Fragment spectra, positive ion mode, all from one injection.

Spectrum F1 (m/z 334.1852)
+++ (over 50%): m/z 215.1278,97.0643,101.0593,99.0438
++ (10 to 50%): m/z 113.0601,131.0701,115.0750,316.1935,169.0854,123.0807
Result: Likely formula C15H24O7 ([M+NH4]+, ion C15H28NO7+). A better scan would help confirm this. Observed at 422 s.
Peak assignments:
- 97.0643 = C6H9O+
- 99.0438 = C5H7O2+
- 101.0593 = C5H9O2+
- 113.0601 = C6H9O2+
- 115.0750 = C6H11O2+
- 123.0807 = C8H11O+
- 131.0701 = C6H11O3+
- 169.0854 = C9H13O3+
- 215.1278 = C11H19O4+

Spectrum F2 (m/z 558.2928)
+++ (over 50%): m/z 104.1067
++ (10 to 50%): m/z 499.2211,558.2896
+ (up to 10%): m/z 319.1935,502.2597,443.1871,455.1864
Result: Ion formula probably C26H50KNO7P+. This ion alone may not settle the call. Observed at 417 s.
Peak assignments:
- 104.1067 = C5H14NO+
- 499.2211 = C23H41KO7P+ loss of C3H9N
- 558.2896 = C26H50KNO7P+ (precursor)

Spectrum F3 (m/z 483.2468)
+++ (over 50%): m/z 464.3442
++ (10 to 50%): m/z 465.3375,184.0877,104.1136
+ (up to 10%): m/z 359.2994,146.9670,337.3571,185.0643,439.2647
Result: Ion formula probably C23H41NaO7P+. This ion alone may not settle the call. Some main peaks are unassigned, so the spectrum may be mixed. Observed at 413 s.

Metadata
Species: Homo sapiens
MS platform: LTQ Velos ETD
Study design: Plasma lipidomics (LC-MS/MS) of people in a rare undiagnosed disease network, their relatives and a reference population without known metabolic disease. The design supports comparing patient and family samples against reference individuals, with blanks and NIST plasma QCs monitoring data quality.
Sample metadata: clinical group: reference population, no known metabolic disease; material: blood plasma; method: LC-MS/MS lipidomics positive mode
Project: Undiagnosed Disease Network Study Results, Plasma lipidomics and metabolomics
